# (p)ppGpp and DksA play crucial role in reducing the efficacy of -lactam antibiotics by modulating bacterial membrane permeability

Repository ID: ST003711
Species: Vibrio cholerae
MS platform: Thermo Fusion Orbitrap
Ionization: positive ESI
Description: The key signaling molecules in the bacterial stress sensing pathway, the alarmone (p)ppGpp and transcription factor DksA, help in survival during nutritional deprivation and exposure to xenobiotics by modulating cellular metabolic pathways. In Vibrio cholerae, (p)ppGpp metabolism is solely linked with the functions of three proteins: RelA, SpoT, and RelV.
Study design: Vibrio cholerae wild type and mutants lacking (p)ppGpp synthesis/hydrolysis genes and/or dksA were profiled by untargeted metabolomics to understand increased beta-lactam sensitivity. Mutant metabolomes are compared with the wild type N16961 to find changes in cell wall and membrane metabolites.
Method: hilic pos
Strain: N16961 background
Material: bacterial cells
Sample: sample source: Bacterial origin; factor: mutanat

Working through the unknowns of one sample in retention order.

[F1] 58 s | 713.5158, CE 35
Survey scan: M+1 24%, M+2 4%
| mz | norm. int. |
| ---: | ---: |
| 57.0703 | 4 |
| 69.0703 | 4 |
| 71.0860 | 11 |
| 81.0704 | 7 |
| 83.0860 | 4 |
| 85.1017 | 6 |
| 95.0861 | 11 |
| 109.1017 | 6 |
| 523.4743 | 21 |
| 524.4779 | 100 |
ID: No annotation.

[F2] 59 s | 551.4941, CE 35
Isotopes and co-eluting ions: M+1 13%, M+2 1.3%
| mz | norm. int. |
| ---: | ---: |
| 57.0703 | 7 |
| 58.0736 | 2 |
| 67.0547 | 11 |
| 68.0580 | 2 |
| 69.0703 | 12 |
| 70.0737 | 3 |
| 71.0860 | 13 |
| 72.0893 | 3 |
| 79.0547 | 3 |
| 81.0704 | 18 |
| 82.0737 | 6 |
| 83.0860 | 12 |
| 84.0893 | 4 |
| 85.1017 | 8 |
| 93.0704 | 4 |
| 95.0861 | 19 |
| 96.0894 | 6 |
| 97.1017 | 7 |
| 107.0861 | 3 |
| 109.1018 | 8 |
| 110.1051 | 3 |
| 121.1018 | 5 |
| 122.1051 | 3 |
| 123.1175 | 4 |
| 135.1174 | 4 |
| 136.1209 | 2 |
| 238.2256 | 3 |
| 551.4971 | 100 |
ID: Tentative composition C35H65O4+.

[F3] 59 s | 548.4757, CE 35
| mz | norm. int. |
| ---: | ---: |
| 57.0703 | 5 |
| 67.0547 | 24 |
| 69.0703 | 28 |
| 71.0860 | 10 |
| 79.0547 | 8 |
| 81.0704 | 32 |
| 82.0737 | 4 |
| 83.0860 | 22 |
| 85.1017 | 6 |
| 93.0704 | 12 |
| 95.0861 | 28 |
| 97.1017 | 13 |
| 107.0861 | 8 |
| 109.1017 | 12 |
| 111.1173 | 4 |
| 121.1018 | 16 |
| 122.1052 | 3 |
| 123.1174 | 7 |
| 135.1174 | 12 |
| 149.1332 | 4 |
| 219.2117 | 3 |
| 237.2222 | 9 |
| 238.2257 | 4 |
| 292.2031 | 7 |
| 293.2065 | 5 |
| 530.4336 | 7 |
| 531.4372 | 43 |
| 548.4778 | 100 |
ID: Ion formula C35H63O4+; adduct and structure open. Likely class: Glycerolipids. The selected precursor is its M+1 isotope peak.

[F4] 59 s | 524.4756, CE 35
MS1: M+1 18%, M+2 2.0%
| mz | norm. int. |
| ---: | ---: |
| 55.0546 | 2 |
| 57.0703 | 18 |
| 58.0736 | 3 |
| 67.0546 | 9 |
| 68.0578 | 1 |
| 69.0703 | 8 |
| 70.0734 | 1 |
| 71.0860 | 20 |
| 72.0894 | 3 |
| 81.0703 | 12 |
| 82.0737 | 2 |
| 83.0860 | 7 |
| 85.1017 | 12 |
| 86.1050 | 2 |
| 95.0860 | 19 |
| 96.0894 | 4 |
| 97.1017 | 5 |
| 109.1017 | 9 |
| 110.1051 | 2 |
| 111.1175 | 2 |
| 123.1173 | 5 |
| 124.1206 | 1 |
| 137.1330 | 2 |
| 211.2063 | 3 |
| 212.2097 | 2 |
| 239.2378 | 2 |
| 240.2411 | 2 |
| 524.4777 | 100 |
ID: Tentative composition C33H63O4+.

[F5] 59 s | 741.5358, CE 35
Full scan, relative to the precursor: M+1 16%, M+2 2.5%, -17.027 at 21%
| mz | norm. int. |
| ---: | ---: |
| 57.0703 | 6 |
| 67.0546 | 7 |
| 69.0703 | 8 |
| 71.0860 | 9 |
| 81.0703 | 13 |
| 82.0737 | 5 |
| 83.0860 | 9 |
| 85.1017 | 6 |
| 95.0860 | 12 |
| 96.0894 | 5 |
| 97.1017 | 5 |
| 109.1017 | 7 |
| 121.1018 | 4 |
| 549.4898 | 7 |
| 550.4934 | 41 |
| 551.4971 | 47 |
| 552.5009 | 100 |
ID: Unassigned.

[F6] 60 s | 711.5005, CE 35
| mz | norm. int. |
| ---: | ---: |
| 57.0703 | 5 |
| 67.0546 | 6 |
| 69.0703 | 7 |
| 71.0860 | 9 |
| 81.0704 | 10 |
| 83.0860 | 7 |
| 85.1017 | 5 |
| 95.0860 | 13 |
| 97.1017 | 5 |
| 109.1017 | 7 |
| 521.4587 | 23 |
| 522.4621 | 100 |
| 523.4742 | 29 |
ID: Ion formula C36H73NO10P+; adduct and structure open. The selected precursor is its M+1 isotope peak.

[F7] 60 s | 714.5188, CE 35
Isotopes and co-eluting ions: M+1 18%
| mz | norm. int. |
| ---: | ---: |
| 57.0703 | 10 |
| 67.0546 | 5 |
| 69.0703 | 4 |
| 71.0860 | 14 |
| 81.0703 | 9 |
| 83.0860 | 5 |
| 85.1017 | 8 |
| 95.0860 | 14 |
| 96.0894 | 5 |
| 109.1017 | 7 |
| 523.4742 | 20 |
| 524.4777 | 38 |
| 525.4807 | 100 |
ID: Unassigned.

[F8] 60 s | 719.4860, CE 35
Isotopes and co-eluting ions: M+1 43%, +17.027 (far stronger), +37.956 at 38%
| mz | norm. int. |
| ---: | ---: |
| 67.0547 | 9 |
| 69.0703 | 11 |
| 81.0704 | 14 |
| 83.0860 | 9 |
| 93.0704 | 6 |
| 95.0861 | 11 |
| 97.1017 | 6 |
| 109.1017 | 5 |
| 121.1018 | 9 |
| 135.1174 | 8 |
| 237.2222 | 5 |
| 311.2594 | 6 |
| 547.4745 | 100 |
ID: Tentative composition C38H72O10P+.
Peaks: m/z 547.4745 C35H63O4+ | m/z 311.2594 C19H35O3+ | m/z 237.2222 C16H29O+ | m/z 135.1174 C10H15+ | m/z 121.1018 C9H13+ | m/z 109.1017 C8H13+ | m/z 97.1017 C7H13+ | m/z 95.0861 C7H11+ | m/z 93.0704 C7H9+ | m/z 83.0860 C6H11+ | m/z 81.0704 C6H9+ | m/z 69.0703 C5H9+ | m/z 67.0547 C5H7+

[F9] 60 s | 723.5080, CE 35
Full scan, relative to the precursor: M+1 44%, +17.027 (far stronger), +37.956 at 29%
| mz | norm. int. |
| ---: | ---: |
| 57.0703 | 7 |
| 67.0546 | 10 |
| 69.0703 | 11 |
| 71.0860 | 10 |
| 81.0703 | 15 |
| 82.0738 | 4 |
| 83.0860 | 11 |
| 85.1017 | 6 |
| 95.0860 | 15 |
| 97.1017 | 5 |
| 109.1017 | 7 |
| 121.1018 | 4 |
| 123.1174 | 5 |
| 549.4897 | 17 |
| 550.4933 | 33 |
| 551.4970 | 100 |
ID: Tentative composition C38H74O10P+.

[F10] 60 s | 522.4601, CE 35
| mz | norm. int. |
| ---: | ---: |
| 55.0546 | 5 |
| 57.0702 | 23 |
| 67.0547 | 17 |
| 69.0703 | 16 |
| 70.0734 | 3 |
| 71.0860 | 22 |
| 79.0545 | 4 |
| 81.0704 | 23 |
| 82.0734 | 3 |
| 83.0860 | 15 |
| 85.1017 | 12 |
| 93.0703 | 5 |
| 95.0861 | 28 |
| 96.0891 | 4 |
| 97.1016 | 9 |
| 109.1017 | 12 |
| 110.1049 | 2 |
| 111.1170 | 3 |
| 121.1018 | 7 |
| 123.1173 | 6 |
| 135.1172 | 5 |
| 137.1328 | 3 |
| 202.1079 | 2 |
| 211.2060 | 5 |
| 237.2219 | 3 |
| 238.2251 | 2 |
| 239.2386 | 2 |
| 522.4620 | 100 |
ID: Tentative composition C33H61O4+.

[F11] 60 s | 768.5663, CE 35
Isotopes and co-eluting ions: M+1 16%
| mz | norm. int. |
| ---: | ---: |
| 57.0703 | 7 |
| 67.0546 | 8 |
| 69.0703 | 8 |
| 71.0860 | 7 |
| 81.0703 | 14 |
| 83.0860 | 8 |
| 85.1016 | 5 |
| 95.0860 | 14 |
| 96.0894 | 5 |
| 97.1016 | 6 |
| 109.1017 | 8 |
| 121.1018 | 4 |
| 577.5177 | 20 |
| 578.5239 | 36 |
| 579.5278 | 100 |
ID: Tentative composition C40H81NO10P+.

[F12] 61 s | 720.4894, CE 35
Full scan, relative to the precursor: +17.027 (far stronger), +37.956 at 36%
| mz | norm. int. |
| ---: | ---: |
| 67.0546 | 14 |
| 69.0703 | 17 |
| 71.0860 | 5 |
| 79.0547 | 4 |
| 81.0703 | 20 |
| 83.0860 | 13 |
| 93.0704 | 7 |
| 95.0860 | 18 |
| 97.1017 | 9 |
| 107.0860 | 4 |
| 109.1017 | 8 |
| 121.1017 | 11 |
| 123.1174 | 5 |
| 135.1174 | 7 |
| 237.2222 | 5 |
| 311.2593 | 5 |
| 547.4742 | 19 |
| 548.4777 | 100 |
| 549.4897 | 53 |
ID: Ion formula C38H72O10P+; adduct and structure open. Likely class: Glycerophospholipids. The selected precursor is its M+1 isotope peak.

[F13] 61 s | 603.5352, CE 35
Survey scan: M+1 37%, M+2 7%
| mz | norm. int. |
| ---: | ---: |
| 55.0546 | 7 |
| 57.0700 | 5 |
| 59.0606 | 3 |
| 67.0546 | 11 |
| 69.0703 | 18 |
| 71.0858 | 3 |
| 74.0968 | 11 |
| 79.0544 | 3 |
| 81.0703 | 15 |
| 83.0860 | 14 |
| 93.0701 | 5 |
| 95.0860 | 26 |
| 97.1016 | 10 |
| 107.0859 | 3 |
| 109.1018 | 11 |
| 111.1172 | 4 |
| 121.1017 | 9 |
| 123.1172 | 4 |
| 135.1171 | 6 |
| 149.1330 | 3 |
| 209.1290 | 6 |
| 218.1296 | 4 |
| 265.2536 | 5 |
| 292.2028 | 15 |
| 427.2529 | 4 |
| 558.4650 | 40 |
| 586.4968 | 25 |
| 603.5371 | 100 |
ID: Tentative composition C39H71O4+. The call may need more than this one scan.
Peaks: m/z 603.5371 C39H71O4+ (precursor) | m/z 265.2536 C18H33O+ | m/z 149.1330 C11H17+ | m/z 135.1171 C10H15+ | m/z 123.1172 C9H15+ | m/z 121.1017 C9H13+ | m/z 111.1172 C8H15+ | m/z 109.1018 C8H13+ | m/z 107.0859 C8H11+ | m/z 97.1016 C7H13+ | m/z 95.0860 C7H11+ | m/z 93.0701 C7H9+ | m/z 83.0860 C6H11+ | m/z 81.0703 C6H9+ | m/z 79.0544 C6H7+ | m/z 71.0858 C5H11+ | m/z 69.0703 C5H9+ | m/z 67.0546 C5H7+ | m/z 57.0700 C4H9+ | m/z 55.0546 C4H7+

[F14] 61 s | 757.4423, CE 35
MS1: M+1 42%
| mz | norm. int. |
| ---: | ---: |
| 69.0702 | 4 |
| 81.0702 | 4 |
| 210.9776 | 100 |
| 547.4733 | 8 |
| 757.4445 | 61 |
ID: Tentative composition C38H71KO10P+.
Peaks: m/z 757.4445 C38H71KO10P+ (precursor) | m/z 547.4733 C35H63O4+ | m/z 210.9776 C3H9KO6P+ | m/z 81.0702 C6H9+ | m/z 69.0702 C5H9+

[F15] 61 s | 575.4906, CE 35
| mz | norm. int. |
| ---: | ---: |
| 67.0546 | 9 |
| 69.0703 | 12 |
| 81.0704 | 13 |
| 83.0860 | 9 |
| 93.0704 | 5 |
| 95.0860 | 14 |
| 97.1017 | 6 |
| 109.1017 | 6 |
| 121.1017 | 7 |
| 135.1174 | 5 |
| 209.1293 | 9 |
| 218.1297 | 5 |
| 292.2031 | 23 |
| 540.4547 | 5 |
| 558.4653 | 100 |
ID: Ion C34H63N4O3+, likely [M+NH4]+ of C34H59N3O3; structure open. The spectrum may be mixed.
Peaks: m/z 558.4653 C34H60N3O3+ (loss of NH3) | m/z 540.4547 C34H58N3O2+ (loss of H2O + NH3) | m/z 292.2031 C16H26N3O2+ | m/z 218.1297 C12H16N3O+ | m/z 209.1293 C11H17N2O2+ | m/z 135.1174 C10H15+ | m/z 121.1017 C9H13+ | m/z 109.1017 C8H13+ | m/z 97.1017 C7H13+ | m/z 95.0860 C7H11+ | m/z 93.0704 C7H9+ | m/z 83.0860 C6H11+ | m/z 81.0704 C6H9+ | m/z 69.0703 C5H9+ | m/z 67.0546 C5H7+
Chance of each structure for C34H59N3O3 [M+NH4]+: CCCCCCCCCCCCCCCCCC(=O)Nc1cc(NC(=O)C(C)(C)C)cc(NC(=O)C(C)(C)C)c1 (in silico) (10%) | none of these (90%)

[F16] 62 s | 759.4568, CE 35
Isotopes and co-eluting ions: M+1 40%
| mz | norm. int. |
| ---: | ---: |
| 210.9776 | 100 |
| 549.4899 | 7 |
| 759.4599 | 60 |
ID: Tentative composition C38H73KO10P+.
Peaks: m/z 759.4599 C38H73KO10P+ (precursor) | m/z 549.4899 C35H65O4+ | m/z 210.9776 C3H9KO6P+

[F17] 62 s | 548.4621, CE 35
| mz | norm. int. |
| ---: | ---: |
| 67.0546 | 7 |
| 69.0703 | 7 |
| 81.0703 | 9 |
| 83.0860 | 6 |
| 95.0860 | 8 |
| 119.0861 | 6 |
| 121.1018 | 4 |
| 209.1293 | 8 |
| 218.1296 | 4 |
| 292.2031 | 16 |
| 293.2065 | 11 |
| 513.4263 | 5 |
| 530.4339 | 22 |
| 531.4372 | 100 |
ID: Tentative composition C32H59N4O3+. The selected precursor is its M+1 isotope peak.

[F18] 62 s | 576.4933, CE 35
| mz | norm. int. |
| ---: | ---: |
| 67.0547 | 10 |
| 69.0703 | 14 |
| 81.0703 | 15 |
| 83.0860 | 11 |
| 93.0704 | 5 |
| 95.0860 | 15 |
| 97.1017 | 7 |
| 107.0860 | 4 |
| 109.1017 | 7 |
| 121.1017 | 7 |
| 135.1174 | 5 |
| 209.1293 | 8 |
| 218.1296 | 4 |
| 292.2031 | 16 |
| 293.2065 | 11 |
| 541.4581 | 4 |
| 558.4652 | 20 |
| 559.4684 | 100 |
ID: Ion formula C34H63N4O3+; adduct and structure open. The selected precursor is its M+1 isotope peak. The spectrum may be mixed.

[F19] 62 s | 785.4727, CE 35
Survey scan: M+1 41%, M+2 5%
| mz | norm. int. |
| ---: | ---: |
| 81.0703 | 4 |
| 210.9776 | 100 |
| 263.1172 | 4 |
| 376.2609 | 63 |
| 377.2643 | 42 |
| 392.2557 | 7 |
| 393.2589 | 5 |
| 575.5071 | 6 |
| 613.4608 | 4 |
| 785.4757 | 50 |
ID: Ion formula C40H75KO10P+; adduct and structure open. Another ion of the same compound would help confirm this.
